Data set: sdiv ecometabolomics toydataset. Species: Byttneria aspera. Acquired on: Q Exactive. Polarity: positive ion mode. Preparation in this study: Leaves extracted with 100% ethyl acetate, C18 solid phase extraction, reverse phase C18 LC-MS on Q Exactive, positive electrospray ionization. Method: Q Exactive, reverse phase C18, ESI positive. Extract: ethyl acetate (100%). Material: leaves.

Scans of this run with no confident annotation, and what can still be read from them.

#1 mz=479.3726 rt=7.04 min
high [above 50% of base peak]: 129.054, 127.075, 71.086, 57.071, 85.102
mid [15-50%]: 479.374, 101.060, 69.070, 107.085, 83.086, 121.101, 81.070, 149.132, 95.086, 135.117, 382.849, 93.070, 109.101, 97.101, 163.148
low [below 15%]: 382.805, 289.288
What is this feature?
Candidate ion formulas, none certain: C29H51O5+ (93% of fragment height). The first would be C29H50O5 as [M+H]+. Assuming C29H51O5+: assigned ions: 289.288 C21H37+, 163.148 C12H19+, 149.132 C11H17+, 135.117 C10H15+, 129.054 C6H9O3+, 127.075 C7H11O2+, 121.101 C9H13+, 109.101 C8H13+, 107.085 C8H11+, 101.060 C5H9O2+, 97.101 C7H13+, 95.086 C7H11+, 93.070 C7H9+, 85.102 C6H13+, 83.086 C6H11+, 81.070 C6H9+, 71.086 C5H11+, 69.070 C5H9+, 57.071 C4H9+. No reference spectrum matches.

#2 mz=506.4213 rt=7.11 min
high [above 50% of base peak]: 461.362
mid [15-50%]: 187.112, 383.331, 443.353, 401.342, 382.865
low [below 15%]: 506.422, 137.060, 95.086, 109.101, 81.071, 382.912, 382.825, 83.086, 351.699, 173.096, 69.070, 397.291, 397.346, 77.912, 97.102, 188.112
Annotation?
Tentative composition C31H56NO4+. Confidence 0.60.
Assigned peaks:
506.422 = C31H56NO4+ (precursor)
461.362 = C29H49O4+ loss of C2H7N
443.353 = C29H47O3+ loss of C2H9NO
401.342 = C27H45O2+ loss of C4H11NO2
397.346 = C28H45O+ loss of C3H11NO3
187.112 = C13H15O+
173.096 = C12H13O+
137.060 = C8H9O2+
109.101 = C8H13+
97.102 = C7H13+
95.086 = C7H11+
83.086 = C6H11+
81.071 = C6H9+
69.070 = C5H9+

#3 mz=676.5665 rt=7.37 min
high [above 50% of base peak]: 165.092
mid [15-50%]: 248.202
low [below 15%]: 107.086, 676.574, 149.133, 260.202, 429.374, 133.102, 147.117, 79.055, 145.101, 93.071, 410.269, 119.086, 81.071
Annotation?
Candidate ion formulas, none certain: C45H74NO3+ (100% of fragment height); C38H79NO6P+ (100% of fragment height). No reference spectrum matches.

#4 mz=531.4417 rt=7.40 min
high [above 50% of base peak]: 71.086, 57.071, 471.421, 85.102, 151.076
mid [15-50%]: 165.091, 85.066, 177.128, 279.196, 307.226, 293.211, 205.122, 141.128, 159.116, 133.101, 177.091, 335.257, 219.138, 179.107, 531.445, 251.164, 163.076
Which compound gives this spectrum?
Tentative composition C34H59O4+. Confidence 0.87.
Assigned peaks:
531.445 = C34H59O4+ (precursor)
471.421 = C32H55O2+ loss of C2H4O2
335.257 = C21H35O3+ loss of C13H24O
307.226 = C19H31O3+
293.211 = C18H29O3+
279.196 = C17H27O3+
251.164 = C15H23O3+
219.138 = C14H19O2+
205.122 = C13H17O2+
179.107 = C11H15O2+
177.128 = C12H17O+
177.091 = C11H13O2+
165.091 = C10H13O2+
163.076 = C10H11O2+
159.116 = C12H15+
151.076 = C9H11O2+
141.128 = C9H17O+
133.101 = C10H13+
85.102 = C6H13+
85.066 = C5H9O+
71.086 = C5H11+
57.071 = C4H9+

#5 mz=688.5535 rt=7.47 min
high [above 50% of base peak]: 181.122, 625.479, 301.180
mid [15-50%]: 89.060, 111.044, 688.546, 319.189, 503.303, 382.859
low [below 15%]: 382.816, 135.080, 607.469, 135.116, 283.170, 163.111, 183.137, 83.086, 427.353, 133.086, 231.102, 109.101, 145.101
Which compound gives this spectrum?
No formula scored well. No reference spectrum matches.

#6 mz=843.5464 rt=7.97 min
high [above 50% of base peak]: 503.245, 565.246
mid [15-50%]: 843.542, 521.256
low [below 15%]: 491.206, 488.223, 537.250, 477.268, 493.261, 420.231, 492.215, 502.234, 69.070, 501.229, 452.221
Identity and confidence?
C53H71N4O5+; most likely C53H70N4O5 as [M+H]+. No structure assigned. Likely class: Tetrapyrroles and derivatives. Confidence 0.79.
Assigned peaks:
843.542 = C53H71N4O5+ (precursor)
565.246 = C33H33N4O5+
537.250 = C32H33N4O4+
521.256 = C32H33N4O3+
503.245 = C32H31N4O2+
491.206 = C30H27N4O3+
488.223 = C33H30NO3+
477.268 = C31H33N4O+
Candidates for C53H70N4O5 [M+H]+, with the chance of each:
Aristophyll-C, C=Cc1c(C)c2cc3nc(c4c5[nH]c(cc6nc(cc1[nH]2)C(C)=C6CC)c(C)c5C(=O)OC4=O)C(CCC(=O)OCC=C(C)CCCC(C)CCCC(C)CCCC(C)C)C3C 39%
C=CC1=C(C)c2cc3[nH]c(c4c5[nH]c(cc6nc(cc1n2)C(C)=C6CC)c(C)c5C(=O)OC4=O)C(CCC(=O)OCC(C)=CCCC(C)CCCC(C)CCCC(C)CC)C3C 5%
not listed 56%

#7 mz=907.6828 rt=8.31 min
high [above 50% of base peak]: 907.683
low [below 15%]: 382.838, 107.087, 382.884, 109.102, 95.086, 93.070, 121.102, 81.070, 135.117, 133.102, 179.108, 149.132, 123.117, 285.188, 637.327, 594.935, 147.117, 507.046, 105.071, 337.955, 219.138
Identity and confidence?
No formula scored well. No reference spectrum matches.

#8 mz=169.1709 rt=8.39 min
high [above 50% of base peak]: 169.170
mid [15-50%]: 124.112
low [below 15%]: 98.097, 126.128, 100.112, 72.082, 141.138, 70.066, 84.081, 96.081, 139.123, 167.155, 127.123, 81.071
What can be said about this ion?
C10H21N2+; most likely C10H20N2 as [M+H]+. No structure assigned. Confidence 0.88.
Assigned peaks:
169.170 = C10H21N2+ (precursor)
141.138 = C8H17N2+ loss of C2H4
139.123 = C8H15N2+ loss of C2H6
127.123 = C7H15N2+ loss of C3H6
126.128 = C8H16N+ loss of C2H5N
124.112 = C8H14N+ loss of C2H7N
100.112 = C6H14N+ loss of C4H7N
98.097 = C6H12N+ loss of C4H9N
96.081 = C6H10N+ loss of C4H11N
84.081 = C5H10N+ loss of C5H11N
81.071 = C6H9+ loss of C4H12N2
72.082 = C4H10N+ loss of C6H11N
70.066 = C4H8N+ loss of C6H13N
